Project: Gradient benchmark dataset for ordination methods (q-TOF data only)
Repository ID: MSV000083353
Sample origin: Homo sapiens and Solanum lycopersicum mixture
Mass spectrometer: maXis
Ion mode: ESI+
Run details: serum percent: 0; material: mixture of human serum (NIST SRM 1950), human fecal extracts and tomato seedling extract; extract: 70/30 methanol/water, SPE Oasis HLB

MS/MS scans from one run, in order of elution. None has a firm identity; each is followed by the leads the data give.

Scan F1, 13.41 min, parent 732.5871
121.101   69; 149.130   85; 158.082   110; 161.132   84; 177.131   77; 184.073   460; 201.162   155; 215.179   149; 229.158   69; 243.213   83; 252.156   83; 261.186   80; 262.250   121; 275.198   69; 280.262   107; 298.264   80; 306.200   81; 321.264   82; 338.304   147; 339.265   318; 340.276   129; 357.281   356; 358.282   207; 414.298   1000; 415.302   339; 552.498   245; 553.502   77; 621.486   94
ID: Tentatively the lipid PC O-33:1 (C41H82NO7P, [M+H]+). A better scan would help confirm this.
Peaks:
- 121.101 = C9H13+
- 158.082 = C7H12NO3+
- 161.132 = C12H17+
- 201.162 = C15H21+
- 215.179 = C16H23+
- 229.158 = C16H21O+
- 243.213 = C18H27+
- 261.186 = C17H25O2+
- 262.250 = C18H32N+
- 275.198 = C18H27O2+
- 280.262 = C18H34NO+
- 338.304 = C21H40NO2+
- 357.281 = C24H37O2+
- 414.298 = C19H45NO6P+
- 552.498 = C34H66NO4+
- 621.486 = C34H70O7P+

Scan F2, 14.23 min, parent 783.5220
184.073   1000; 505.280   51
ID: Tentatively the lipid PC 34:6;O (C42H72NO9P, [M+NH4]+). A better scan would help confirm this.
Peaks:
- 184.073 = C5H15NO4P+

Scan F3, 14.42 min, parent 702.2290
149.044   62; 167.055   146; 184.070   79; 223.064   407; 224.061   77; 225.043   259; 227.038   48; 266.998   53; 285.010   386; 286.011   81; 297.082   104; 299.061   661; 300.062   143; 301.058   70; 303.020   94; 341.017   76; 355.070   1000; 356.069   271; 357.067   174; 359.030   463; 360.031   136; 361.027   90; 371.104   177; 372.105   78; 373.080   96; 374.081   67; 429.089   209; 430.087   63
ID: Reads as siloxane background ion.

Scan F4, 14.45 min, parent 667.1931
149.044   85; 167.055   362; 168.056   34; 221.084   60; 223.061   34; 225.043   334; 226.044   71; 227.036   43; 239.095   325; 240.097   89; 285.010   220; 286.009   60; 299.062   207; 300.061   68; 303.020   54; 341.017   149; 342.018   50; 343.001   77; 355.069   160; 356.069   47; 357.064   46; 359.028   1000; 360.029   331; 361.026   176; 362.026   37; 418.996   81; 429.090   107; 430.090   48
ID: Reads as siloxane background ion.

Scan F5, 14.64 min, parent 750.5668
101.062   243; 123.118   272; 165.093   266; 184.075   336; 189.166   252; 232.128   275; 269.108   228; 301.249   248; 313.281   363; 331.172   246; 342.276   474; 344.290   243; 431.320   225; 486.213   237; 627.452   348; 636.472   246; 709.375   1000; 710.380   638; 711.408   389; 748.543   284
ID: Best ion formula, uncertain: C40H81NO9P+.

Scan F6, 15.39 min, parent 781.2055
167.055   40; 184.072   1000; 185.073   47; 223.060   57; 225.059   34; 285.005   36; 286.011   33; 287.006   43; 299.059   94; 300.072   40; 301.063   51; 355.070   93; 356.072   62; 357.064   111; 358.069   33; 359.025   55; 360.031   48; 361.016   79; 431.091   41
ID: Reads as siloxane background ion. A better scan would help confirm this.

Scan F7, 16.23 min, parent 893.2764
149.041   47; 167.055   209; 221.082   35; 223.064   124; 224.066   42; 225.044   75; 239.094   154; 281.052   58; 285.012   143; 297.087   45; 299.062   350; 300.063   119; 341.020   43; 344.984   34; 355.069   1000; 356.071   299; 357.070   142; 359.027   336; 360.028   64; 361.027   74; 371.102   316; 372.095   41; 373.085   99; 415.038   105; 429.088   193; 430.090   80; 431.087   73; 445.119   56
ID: Reads as siloxane background ion.

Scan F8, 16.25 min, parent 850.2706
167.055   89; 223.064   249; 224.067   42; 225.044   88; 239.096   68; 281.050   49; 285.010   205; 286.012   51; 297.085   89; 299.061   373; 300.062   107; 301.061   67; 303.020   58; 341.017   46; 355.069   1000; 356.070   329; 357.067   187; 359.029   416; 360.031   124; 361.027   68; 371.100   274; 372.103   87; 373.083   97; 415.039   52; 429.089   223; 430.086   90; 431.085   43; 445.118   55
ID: Reads as siloxane background ion.
